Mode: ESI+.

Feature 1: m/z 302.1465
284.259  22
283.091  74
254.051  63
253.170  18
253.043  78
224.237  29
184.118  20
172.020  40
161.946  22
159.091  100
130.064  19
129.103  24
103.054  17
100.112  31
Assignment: Low-mass fragments fit 100.112 C6H14N+. It comes off at 518 s.

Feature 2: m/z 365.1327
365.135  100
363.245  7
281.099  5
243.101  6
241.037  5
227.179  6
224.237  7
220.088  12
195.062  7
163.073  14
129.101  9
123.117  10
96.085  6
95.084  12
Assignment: Low-mass fragments fit 123.117 C9H15+. Ranked ion formulas (unconfirmed): C17H21N2O7+ (63% of fragment height). It comes off at 629 s.

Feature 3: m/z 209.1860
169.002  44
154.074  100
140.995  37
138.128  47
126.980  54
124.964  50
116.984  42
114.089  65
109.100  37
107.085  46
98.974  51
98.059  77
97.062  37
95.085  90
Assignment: Not annotated. It comes off at 634 s.

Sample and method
Species: Photorhabdus or Xenorhabdus
Instrument: impact
Preparation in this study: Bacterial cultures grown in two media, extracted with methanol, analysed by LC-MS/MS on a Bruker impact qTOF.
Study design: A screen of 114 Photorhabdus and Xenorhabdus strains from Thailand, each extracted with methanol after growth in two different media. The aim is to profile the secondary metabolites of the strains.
Method: Bruker impact qTOF LC-MS/MS
Extract: methanol
Material: bacterial culture extract
Dataset: PhotoXeno Thai screen
MassIVE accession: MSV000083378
